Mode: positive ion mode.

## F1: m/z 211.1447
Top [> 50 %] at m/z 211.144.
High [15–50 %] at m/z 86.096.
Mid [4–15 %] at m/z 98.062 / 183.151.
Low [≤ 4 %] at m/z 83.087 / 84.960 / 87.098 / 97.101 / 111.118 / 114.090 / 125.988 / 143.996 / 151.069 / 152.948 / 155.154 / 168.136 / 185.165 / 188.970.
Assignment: Ion formula probably C11H19N2O2+. Retention 262 s.

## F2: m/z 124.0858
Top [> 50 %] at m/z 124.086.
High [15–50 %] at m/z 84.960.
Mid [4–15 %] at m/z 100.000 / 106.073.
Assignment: Ion formula probably C6H10N3+. This scan alone may not settle the call. Retention 266 s.

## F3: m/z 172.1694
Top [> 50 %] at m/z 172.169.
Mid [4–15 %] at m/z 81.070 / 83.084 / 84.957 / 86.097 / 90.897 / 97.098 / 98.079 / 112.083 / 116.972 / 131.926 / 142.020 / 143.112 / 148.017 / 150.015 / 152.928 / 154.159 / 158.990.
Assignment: Likely formula C10H21NO ([M+H]+, ion C10H22NO+). Retention 271 s.

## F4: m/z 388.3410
Top [> 50 %] at m/z 388.341 [C22H46NO4+ (precursor)].
High [15–50 %] at m/z 132.101 [C6H14NO2+] / 283.263 [C18H35O2+].
Mid [4–15 %] at m/z 284.265.
Low [≤ 4 %] at m/z 95.079 / 115.091 / 133.063 [C9H9O+] / 133.096 / 141.011 / 150.105 / 222.968 / 234.122 / 244.140 / 245.089 / 268.154 / 283.207 / 290.034 / 342.170.
Assignment: Ion formula probably C22H46NO4+. This scan alone may not settle the call. Retention 282 s.

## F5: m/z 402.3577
Top [> 50 %] at m/z 283.263 [C18H35O2+] / 402.358 [C23H48NO4+ (precursor)].
High [15–50 %] at m/z 284.267.
Assignment: Likely 2-hexadecanoyloxyethyl-bis(2-hydroxyethyl)-methylazanium, CCCCCCCCCCCCCCCC(=O)OCC[N+](C)(CCO)CCO or a close isomer (C23H48NO4, [M]+). Retention 285 s.
Possible structures (probability): 2-hexadecanoyloxyethyl-bis(2-hydroxyethyl)-methylazanium, CCCCCCCCCCCCCCCC(=O)OCC[N+](C)(CCO)CCO as [M]+ 0.70; 2-[2-[2-(methylamino)ethoxy]ethoxy]ethyl hexadecanoate, CCCCCCCCCCCCCCCC(=O)OCCOCCOCCNC as [M+H]+ 0.03; not listed 0.27

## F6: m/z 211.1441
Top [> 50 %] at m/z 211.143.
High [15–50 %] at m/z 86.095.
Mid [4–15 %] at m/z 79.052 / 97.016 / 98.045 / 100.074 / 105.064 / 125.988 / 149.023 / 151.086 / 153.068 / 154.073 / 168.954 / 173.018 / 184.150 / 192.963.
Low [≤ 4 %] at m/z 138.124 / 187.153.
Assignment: Likely formula C11H18N2O2 ([M+H]+, ion C11H19N2O2+). Retention 290 s.

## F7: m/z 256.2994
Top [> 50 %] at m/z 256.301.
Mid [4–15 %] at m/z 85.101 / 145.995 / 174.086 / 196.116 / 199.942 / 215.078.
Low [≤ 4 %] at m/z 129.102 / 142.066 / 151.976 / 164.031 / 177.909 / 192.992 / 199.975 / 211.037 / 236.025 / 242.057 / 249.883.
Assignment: Ion formula probably C17H38N+. Retention 292 s.

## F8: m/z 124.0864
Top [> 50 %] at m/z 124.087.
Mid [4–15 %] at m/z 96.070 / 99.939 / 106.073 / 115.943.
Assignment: Ion formula probably C6H10N3+. Retention 302 s.

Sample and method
Study organism: Homo sapiens
Mass spectrometer: maXis
Medium: reinforced clostridial medium
Setting: aerobic
Method: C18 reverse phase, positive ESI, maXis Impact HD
Extract: SPE, 100% methanol elution
Material: culture supernatant
Title: HMP cultures full set
Keywords: bacteria, cultures, gut
